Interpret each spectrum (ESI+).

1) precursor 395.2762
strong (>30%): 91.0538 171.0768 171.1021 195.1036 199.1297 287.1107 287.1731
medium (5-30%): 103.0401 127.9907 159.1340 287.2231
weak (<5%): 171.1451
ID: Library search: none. No confident formula. Fragments with one fitting formula: 171.1021 C9H15O3+, 171.0768 C7H11N2O3+, 91.0538 C7H7+. Commonly read as 91.0538 (benzyl or tropylium), though other structures fit. Observed at 600 s.

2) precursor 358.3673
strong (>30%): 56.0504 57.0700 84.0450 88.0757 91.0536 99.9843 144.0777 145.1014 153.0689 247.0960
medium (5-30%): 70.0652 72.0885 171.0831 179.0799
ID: Best ion formula, uncertain: C22H48NO2+. Observed at 608 s.

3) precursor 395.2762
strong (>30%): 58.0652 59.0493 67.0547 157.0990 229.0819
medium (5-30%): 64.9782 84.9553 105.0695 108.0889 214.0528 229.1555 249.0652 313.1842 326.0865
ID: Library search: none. No confident formula. Fragments with one fitting formula: 105.0695 C8H9+, 67.0547 C5H7+, 59.0493 C3H7O+, 58.0652 C3H8N+. Observed at 600 s.

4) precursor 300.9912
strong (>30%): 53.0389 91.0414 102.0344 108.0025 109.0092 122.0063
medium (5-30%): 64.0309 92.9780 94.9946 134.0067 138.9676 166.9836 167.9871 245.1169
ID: Likely formula C14H8N2S3 ([M+H]+, ion C14H9N2S3+). Observed at 603 s.
Fragment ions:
- 64.0309 C5H4+•
- 91.0414 C6H5N+•
- 94.9946 C5H3S+
- 102.0344 C7H4N+ loss of C7H5NS3
- 108.0025 C6H4S+•
- 122.0063 C6H4NS+ loss of C8H5NS2
- 134.0067 C7H4NS+ loss of C7H5NS2
Candidates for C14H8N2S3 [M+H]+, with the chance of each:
- N#CC(=Cc1cccs1)Sc1nc2ccccc2s1 0.29
- 2-(1,3-benzothiazol-2-ylsulfanyl)-1,3-benzothiazole, c1ccc2sc(Sc3nc4ccccc4s3)nc2c1 0.28
- 1-isothiocyanato-4-(4-isothiocyanatophenyl)sulfanylbenzene, S=C=Nc1ccc(Sc2ccc(N=C=S)cc2)cc1 0.04
- something else 0.39

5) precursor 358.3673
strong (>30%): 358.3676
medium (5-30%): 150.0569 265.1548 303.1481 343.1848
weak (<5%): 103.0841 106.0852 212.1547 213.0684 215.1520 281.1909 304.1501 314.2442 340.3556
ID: Best ion formula, uncertain: C22H48NO2+. Observed at 608 s.

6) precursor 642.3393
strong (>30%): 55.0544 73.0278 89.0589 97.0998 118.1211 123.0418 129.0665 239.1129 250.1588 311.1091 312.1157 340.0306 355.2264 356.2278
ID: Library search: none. No confident formula. Fragments with one fitting formula: 129.0665 C5H9N2O2+, 55.0544 C4H7+. Observed at 606 s.

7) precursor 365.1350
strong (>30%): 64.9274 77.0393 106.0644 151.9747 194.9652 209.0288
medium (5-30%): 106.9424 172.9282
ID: Best ion formula, uncertain: C20H22NaO5+. A better scan would help confirm this. Some main peaks are unassigned, so the spectrum may be mixed. Observed at 600 s.

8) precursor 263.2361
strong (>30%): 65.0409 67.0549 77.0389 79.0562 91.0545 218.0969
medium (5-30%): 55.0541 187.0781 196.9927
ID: Likely formula C18H30O ([M+H]+, ion C18H31O+). Observed at 598 s.
Fragment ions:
- 55.0541 C4H7+
- 67.0549 C5H7+ loss of C13H24O
- 77.0389 C6H5+ loss of C12H26O
- 91.0545 C7H7+ loss of C11H24O

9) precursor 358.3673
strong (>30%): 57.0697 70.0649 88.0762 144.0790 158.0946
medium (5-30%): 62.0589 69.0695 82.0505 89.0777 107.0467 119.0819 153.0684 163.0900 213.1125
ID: Likely formula C22H47NO2 ([M+H]+, ion C22H48NO2+). Observed at 602 s.

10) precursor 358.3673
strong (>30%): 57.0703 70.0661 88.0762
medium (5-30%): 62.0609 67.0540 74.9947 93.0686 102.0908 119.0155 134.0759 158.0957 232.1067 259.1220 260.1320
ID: Likely formula C22H47NO2 ([M+H]+, ion C22H48NO2+). Observed at 604 s.
Fragment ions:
- 57.0703 C4H9+
- 62.0609 C2H8NO+
- 67.0540 C5H7+
- 70.0661 C4H8N+
- 88.0762 C4H10NO+
- 102.0908 C5H12NO+
Candidates, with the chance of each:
- Stearyldiethanolamine, CCCCCCCCCCCCCCCCCCN(CCO)CCO as [M+H]+ 0.13
- behenic-acid, CCCCCCCCCCCCCCCCCCCCCC(=O)O as [M+NH4]+ 0.03
- something else 0.84

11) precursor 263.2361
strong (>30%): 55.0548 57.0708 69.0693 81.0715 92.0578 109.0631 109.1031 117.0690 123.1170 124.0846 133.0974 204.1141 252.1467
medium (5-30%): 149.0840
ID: Ion formula C18H31O+; adduct and structure open. Some main peaks are unassigned, so the spectrum may be mixed. Observed at 598 s.

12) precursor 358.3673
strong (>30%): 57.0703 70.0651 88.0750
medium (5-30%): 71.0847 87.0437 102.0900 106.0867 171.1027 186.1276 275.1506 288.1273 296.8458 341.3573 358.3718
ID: Ion formula C22H48NO2+; adduct and structure open. Class: Fatty Acyls. A better scan would help confirm this. Observed at 604 s.
Fragment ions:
- 57.0703 C4H9+
- 71.0847 C5H11+
- 87.0437 C4H7O2+
- 358.3718 precursor

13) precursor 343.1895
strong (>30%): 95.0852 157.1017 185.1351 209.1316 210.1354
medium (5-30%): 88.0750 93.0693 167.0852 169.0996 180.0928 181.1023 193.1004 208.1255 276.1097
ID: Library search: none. No confident formula. Fragments with one fitting formula: 157.1017 C12H13+, 95.0852 C7H11+. Observed at 605 s.

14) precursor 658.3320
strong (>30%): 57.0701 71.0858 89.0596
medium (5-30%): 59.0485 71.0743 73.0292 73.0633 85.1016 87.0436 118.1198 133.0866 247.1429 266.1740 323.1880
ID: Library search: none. No confident formula. Fragments with one fitting formula: 133.0866 C6H13O3+, 89.0596 C4H9O2+, 87.0436 C4H7O2+, 85.1016 C6H13+, 73.0292 C3H5O2+, 71.0858 C5H11+, 57.0701 C4H9+. Commonly read as 133.0866 (polyethylene glycol unit), 89.0596 (polyethylene glycol unit), though other structures fit. Observed at 607 s.

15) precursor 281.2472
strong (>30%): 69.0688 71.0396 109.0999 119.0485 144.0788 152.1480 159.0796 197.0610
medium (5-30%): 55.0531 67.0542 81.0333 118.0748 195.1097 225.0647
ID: Best ion formula, uncertain: C18H33O2+. A better scan would help confirm this. Some main peaks are unassigned, so the spectrum may be mixed. Observed at 599 s.

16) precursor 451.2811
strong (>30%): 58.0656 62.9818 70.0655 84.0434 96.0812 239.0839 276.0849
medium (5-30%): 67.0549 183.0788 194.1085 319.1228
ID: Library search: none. No confident formula. Fragments with one fitting formula: 96.0812 C6H10N+, 70.0655 C4H8N+, 67.0549 C5H7+, 58.0656 C3H8N+. Commonly read as 70.0655 (proline immonium), though other structures fit. Observed at 599 s.

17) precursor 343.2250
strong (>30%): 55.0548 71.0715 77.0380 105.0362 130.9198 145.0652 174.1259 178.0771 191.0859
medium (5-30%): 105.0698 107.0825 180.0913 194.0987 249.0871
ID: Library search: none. No confident formula. Fragments with one fitting formula: 105.0698 C8H9+, 55.0548 C4H7+. Observed at 598 s.

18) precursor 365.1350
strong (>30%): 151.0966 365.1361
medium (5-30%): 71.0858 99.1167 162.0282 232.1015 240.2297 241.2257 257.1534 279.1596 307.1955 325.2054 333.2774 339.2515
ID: Best ion formula, uncertain: C20H22NaO5+. A better scan would help confirm this. Observed at 600 s.

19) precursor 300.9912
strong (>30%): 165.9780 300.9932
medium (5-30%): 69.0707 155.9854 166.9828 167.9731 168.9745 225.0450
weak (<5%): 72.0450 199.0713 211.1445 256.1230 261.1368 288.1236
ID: Ion formula C14H9N2S3+; adduct and structure open. A better scan would help confirm this. Observed at 603 s.

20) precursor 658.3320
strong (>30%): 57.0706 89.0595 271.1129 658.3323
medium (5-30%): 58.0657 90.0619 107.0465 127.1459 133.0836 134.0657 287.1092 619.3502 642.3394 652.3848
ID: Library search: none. No confident formula. Fragments with one fitting formula: 89.0595 C4H9O2+, 58.0657 C3H8N+, 57.0706 C4H9+. Commonly read as 89.0595 (polyethylene glycol unit), though other structures fit. Observed at 611 s.

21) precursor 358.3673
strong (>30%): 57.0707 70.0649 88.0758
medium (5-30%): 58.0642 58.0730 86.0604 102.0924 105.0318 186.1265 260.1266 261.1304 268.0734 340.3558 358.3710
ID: Ion formula C22H48NO2+; adduct and structure open. Class: Fatty Acyls. A better scan would help confirm this. Observed at 602 s.
Fragment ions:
- 57.0707 C4H9+
- 358.3710 precursor

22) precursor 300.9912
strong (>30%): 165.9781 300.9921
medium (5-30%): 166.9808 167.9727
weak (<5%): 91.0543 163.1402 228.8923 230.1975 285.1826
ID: Likely formula C14H8N2S3 ([M+H]+, ion C14H9N2S3+). A better scan would help confirm this. Observed at 602 s.
Fragment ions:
- 165.9781 C7H4NS2+ loss of C7H5NS
- 300.9921 precursor

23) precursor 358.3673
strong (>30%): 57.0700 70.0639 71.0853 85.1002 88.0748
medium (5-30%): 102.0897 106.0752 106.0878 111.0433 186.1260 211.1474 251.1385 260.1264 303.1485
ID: Likely formula C22H47NO2 ([M+H]+, ion C22H48NO2+). Observed at 606 s.

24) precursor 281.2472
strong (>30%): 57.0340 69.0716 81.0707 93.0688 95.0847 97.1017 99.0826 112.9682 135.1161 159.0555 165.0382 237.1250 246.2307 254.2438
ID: Best ion formula, uncertain: C18H33O2+. Some main peaks are unassigned, so the spectrum may be mixed. Observed at 599 s.

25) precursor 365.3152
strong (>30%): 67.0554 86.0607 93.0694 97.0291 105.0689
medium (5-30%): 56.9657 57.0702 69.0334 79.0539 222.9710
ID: Best ion formula, uncertain: C22H41N2O2+. Observed at 613 s.
Fragment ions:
- 57.0702 C4H9+
- 69.0334 C4H5O+
- 79.0539 C6H7+
- 86.0607 C4H8NO+
- 93.0694 C7H9+
- 97.0291 C5H5O2+

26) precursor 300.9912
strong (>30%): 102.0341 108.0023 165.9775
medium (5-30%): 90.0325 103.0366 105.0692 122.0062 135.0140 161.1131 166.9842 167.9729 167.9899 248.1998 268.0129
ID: Likely formula C14H8N2S3 ([M+H]+, ion C14H9N2S3+). A better scan would help confirm this. Observed at 603 s.
Fragment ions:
- 102.0341 C7H4N+ loss of C7H5NS3
- 108.0023 C6H4S+•
- 122.0062 C6H4NS+ loss of C8H5NS2
- 135.0140 C7H5NS+•
- 165.9775 C7H4NS2+ loss of C7H5NS

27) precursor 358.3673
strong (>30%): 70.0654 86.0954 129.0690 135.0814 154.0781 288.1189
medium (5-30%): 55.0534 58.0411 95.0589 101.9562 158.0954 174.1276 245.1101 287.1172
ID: Ion formula C22H48NO2+; adduct and structure open. Observed at 606 s.

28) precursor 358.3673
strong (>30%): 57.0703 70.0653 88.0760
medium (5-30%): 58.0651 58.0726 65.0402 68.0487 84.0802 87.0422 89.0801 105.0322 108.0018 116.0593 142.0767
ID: Ion formula C22H48NO2+; adduct and structure open. A better scan would help confirm this. Observed at 600 s.
Fragment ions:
- 57.0703 C4H9+

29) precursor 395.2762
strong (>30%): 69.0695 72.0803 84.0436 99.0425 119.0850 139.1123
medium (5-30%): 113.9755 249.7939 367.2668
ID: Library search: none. No confident formula. Fragments with one fitting formula: 139.1123 C9H15O+, 72.0803 C4H10N+, 69.0695 C5H9+. Observed at 607 s.

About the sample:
Sample origin: Tolypocladium inflatum
MS platform: 6545 Q-TOF LC/MS
Study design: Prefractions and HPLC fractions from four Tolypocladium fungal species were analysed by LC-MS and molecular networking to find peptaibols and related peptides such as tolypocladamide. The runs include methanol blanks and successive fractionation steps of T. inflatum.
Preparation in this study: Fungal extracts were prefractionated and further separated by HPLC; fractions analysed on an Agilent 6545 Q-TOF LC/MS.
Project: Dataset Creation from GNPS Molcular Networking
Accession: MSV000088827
